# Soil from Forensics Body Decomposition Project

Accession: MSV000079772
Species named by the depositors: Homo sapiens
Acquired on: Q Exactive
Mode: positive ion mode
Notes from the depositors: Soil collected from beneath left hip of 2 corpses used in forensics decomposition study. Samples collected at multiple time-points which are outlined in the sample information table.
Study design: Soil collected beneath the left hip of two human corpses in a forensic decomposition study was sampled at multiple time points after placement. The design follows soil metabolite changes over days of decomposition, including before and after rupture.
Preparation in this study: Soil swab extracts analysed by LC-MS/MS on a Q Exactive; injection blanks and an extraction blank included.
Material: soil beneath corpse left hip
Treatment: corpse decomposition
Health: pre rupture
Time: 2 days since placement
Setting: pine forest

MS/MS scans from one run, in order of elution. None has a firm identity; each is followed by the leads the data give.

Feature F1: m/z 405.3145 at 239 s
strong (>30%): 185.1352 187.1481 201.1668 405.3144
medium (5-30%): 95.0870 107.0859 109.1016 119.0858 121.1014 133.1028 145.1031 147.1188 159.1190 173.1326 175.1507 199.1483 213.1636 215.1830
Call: By mass alone: 173.1326 C13H17+, 119.0858 C9H11+, 109.1016 C8H13+, 107.0859 C8H11+.

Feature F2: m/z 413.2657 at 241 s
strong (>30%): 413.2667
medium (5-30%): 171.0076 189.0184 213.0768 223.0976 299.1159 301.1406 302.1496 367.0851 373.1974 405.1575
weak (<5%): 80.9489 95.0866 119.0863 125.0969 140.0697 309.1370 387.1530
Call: Tentatively Diisooctyl phthalate, CC(C)CCCCCOC(=O)c1ccccc1C(=O)OCCCCCC(C)C or a related isomer (C24H38O4, [M+Na]+).

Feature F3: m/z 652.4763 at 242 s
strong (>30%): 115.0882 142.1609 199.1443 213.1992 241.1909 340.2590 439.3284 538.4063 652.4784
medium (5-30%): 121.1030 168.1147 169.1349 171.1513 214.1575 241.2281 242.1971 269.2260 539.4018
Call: By mass alone: 169.1349 C9H17N2O+.

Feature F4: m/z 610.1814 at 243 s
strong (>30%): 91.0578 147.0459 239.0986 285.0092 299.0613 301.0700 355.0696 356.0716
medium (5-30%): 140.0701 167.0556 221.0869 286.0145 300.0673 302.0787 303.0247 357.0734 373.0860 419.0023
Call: Reads as siloxane background ion. Estimated probability 0.95.

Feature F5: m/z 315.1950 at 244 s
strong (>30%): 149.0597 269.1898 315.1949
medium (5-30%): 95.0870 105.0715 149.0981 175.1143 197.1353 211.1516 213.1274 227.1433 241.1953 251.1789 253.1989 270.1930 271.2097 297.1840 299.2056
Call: The ion is C20H27O3+. A better scan would help confirm this.

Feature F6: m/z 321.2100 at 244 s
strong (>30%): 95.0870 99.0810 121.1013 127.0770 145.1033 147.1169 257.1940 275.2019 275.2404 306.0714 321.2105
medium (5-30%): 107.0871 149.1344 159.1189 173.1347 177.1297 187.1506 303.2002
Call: Neutral losses: H2O to 303.2002, CH2O2 + H2O to 257.1940. By mass alone: 147.1169 C11H15+, 99.0810 C6H11O+.

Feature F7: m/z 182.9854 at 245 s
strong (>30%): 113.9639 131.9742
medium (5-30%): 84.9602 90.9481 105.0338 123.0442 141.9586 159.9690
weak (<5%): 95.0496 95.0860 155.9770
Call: Reads as inorganic or metal-containing ion. Estimated probability 0.80.

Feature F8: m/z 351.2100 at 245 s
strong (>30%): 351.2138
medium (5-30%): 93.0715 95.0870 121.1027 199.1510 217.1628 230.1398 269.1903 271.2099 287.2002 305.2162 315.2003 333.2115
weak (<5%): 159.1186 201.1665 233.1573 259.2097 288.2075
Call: Unknown.

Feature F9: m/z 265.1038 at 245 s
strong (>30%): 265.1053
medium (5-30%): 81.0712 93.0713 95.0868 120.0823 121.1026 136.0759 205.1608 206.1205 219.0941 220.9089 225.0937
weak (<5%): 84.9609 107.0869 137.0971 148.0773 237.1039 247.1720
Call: By mass alone: 137.0971 C9H13O+.

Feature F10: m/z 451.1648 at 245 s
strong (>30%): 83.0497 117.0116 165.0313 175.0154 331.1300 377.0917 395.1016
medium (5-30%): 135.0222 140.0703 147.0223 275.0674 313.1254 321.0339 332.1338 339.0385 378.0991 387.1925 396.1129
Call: Ion formula probably C19H33O8P2+. Estimated probability 0.61.
Assigned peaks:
  396.1129 C15H26O8P2+•
  395.1016 C15H25O8P2+ loss of C4H8
  377.0917 C15H23O7P2+ loss of C4H10O
  339.0385 C11H17O8P2+
  175.0154 C6H8O4P+
  165.0313 C5H10O4P+
  83.0497 C5H7O+

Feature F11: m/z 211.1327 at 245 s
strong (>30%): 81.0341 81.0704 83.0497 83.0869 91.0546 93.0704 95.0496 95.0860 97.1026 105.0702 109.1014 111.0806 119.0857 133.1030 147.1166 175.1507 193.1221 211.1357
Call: Ion C12H19O3+, likely [M+H]+ of C12H18O3; structure open. Estimated probability 0.86.
Possible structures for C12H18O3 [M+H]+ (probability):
  2-furan-octanoic acid, O=C(O)CCCCCCCc1ccco1 0.11
  none of these 0.89
Assigned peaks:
  211.1357 C12H19O3+ precursor
  193.1221 C12H17O2+ loss of H2O
  147.1166 C11H15+ loss of CH2O2 + H2O
  119.0857 C9H11+ loss of C3H8O3
  111.0806 C7H11O+
  109.1014 C8H13+
  105.0702 C8H9+
  95.0860 C7H11+
  95.0496 C6H7O+
  93.0704 C7H9+
  91.0546 C7H7+
  83.0497 C5H7O+
  81.0704 C6H9+
  81.0341 C5H5O+

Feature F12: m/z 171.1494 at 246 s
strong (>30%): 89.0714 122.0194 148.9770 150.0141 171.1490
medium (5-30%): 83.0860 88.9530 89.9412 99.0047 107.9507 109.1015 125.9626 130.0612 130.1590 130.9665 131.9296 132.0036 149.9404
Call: Ion formula probably C9H19N2O+. The call may need more than this one scan. Some main peaks are unassigned, so the spectrum may be mixed.

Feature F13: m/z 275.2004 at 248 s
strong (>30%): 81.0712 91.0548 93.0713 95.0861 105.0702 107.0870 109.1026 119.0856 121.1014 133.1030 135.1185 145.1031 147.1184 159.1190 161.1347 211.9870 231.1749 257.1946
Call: By mass alone: 119.0856 C9H11+, 105.0702 C8H9+, 95.0861 C7H11+, 91.0548 C7H7+.

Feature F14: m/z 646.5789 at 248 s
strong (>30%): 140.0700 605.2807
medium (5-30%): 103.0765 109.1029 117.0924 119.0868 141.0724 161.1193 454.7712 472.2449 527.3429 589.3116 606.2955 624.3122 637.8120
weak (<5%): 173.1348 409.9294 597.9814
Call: By mass alone: 119.0868 C9H11+, 103.0765 C5H11O2+.

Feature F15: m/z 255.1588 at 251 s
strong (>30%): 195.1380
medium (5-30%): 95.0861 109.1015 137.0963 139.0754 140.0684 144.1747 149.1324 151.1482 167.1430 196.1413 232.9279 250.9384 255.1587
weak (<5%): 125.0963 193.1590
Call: Ion C14H23O4+, likely [M+H]+ of C14H22O4; structure open. Estimated probability 0.88.
Assigned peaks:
  255.1587 C14H23O4+ precursor
  195.1380 C12H19O2+ loss of C2H4O2
  193.1590 C13H21O+ loss of CH2O3
  167.1430 C11H19O+ loss of C3H4O3
  151.1482 C11H19+
  149.1324 C11H17+
  139.0754 C8H11O2+
  137.0963 C9H13O+
  125.0963 C8H13O+
  109.1015 C8H13+
  95.0861 C7H11+
